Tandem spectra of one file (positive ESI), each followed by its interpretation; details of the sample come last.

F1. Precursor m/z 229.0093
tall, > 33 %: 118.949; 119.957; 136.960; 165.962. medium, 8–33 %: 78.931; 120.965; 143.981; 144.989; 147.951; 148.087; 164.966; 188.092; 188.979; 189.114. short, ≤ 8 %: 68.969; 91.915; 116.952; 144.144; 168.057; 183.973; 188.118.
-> Likely inorganic or metal-containing ion. Retention time: 174 s.

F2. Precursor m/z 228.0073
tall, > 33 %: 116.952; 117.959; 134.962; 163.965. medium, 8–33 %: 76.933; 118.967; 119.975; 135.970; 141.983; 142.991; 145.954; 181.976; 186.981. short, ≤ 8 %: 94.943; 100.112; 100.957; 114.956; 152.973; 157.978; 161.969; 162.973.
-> Likely inorganic or metal-containing ion. Retention time: 175 s.

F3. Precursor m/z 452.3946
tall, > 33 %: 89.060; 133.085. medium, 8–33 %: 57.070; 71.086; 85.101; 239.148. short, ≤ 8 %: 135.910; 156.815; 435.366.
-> [M+NH4]+ of C24H50O6; a weak lead is CCCCCCCCCCCCCCOCCOCCOCCOCCOCCO or something close to it. Class: Organooxygen compounds. Retention time: 175 s.
Assigned peaks: 57.070: C4H9+; 71.086: C5H11+; 85.101: C6H13+; 239.148: C10H23O6+; 435.366: C24H51O6+ (NH3 lost)
Ranked candidates for C24H50O6 [M+NH4]+: CCCCCCCCCCCCCCOCCOCCOCCOCCOCCO: 0.39; other: 0.61

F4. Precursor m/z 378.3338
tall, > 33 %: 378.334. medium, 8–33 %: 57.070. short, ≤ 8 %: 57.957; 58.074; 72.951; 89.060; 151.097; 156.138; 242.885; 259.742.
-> Low-mass fragments fit 89.060 C4H9O2+, 57.070 C4H9+. Formula candidates: C24H44NO2+ (score 0.09, explains 45%). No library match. Retention time: 177 s.

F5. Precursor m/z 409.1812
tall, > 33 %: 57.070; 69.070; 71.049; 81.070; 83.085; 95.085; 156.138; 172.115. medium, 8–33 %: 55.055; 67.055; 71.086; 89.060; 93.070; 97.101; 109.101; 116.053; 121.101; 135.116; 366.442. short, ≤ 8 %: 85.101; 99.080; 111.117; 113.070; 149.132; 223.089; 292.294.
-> Low-mass fragments fit 149.132 C11H17+, 121.101 C9H13+, 111.117 C8H15+, 109.101 C8H13+, 97.101 C7H13+, 95.085 C7H11+, 93.070 C7H9+, 89.060 C4H9O2+, 85.101 C6H13+, 83.085 C6H11+, 81.070 C6H9+, 71.086 C5H11+, 69.070 C5H9+, 67.055 C5H7+, 57.070 C4H9+, 55.055 C4H7+. No confident formula. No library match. Retention time: 178 s.

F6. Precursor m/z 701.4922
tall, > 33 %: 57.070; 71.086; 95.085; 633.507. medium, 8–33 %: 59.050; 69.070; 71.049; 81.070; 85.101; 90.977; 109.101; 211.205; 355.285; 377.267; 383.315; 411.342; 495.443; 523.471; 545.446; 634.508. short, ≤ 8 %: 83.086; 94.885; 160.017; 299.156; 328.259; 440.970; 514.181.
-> Low-mass fragments fit 109.101 C8H13+, 95.085 C7H11+, 85.101 C6H13+, 83.086 C6H11+, 81.070 C6H9+, 71.086 C5H11+, 69.070 C5H9+, 59.050 C3H7O+, 57.070 C4H9+. No confident formula. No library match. Retention time: 179 s.

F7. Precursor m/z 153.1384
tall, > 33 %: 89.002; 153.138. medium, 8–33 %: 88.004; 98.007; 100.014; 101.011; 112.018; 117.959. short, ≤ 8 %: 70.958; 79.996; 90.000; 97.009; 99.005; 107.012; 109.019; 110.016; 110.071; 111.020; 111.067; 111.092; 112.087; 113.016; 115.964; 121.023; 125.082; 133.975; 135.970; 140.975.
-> The ion is C9H17N2+. Another ion of the same compound would help confirm this. Some main peaks are unassigned, so the spectrum may be mixed. Retention time: 180 s.

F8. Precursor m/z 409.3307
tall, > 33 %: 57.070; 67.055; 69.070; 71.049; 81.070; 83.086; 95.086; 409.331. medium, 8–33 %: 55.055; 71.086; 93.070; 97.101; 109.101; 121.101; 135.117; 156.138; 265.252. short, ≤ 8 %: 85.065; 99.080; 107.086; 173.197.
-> The ion is C25H45O4+. Retention time: 180 s.
Assigned peaks: 55.055: C4H7+; 57.070: C4H9+; 67.055: C5H7+; 69.070: C5H9+; 71.049: C4H7O+; 71.086: C5H11+; 81.070: C6H9+; 83.086: C6H11+; 85.065: C5H9O+; 93.070: C7H9+; 95.086: C7H11+; 97.101: C7H13+; 99.080: C6H11O+; 107.086: C8H11+; 109.101: C8H13+; 121.101: C9H13+; 135.117: C10H15+; 265.252: C18H33O+ (C7H12O3 lost); 409.331: C25H45O4+ precursor

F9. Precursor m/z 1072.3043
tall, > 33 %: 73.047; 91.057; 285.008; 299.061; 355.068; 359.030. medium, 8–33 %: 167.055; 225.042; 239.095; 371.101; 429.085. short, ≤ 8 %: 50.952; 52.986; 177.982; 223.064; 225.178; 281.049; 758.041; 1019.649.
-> Likely siloxane background ion. Retention time: 181 s.

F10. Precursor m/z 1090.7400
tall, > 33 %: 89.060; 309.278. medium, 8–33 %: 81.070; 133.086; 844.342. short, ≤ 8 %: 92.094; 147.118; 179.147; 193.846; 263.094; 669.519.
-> Low-mass fragments fit 89.060 C4H9O2+, 81.070 C6H9+. No confident formula. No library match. Retention time: 185 s.

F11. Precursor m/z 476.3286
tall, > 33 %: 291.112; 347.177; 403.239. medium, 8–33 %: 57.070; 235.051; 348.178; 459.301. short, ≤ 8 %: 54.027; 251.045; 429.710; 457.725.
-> Best ion formula, uncertain: C28H47NO3P+. Class: Benzene and substituted derivatives. Retention time: 187 s.
Assigned peaks: 57.070: C4H9+; 235.051: C12H12O3P+; 291.112: C16H20O3P+ (C12H27N lost); 347.177: C20H28O3P+ (C8H19N lost); 403.239: C24H36O3P+ (C4H11N lost); 459.301: C28H44O3P+ (NH3 lost)
Ranked candidates for C28H43O3P [M+NH4]+: bis(2,4-ditert-butylphenyl) hydrogen phosphite, CC(C)(C)c1ccc(OP(O)Oc2ccc(C(C)(C)C)cc2C(C)(C)C)c(C(C)(C)C)c1: 0.35; other: 0.65

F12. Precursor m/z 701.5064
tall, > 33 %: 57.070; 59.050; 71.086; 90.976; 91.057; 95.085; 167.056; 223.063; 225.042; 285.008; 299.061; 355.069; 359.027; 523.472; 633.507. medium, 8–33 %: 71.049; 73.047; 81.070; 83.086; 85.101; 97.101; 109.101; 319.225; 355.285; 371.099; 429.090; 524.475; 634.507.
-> Best ion formula, uncertain: C41H74KO6+. Another ion of the same compound would help confirm this. Retention time: 189 s.

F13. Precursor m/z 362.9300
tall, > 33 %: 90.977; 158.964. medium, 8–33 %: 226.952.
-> Probably not a sample metabolite as such: salt cluster ion, C5H5O10Na6+. Retention time: 190 s.

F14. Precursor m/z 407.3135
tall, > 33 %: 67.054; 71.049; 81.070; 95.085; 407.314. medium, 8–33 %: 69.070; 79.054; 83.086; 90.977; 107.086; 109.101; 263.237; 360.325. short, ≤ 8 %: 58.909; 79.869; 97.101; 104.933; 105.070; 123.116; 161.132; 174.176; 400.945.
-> Low-mass fragments fit 161.132 C12H17+, 109.101 C8H13+, 107.086 C8H11+, 105.070 C8H9+, 97.101 C7H13+, 95.085 C7H11+, 83.086 C6H11+, 81.070 C6H9+, 79.054 C6H7+, 69.070 C5H9+, 67.054 C5H7+. Formula candidates: C25H43O4+ (score 0.30, explains 80%). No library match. Retention time: 192 s.

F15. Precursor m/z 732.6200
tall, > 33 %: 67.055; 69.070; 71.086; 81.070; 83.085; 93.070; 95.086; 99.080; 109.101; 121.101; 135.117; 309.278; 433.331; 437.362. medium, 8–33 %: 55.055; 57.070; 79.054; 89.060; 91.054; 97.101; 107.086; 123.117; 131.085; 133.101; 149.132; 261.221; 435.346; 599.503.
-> Low-mass fragments fit 149.132 C11H17+, 135.117 C10H15+, 133.101 C10H13+, 131.085 C10H11+, 123.117 C9H15+, 121.101 C9H13+, 109.101 C8H13+, 107.086 C8H11+, 97.101 C7H13+, 95.086 C7H11+, 93.070 C7H9+, 91.054 C7H7+, 89.060 C4H9O2+, 83.085 C6H11+, 81.070 C6H9+, 79.054 C6H7+, 71.086 C5H11+, 69.070 C5H9+, 67.055 C5H7+, 57.070 C4H9+, 55.055 C4H7+. No confident formula. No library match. Retention time: 195 s.

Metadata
Instrument: Q Exactive
Study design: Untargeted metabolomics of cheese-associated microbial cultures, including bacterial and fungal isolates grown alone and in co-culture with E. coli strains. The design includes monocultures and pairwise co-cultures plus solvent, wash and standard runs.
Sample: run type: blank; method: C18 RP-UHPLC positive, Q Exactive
Dataset: cheese cultures - Jan 2018
Accession: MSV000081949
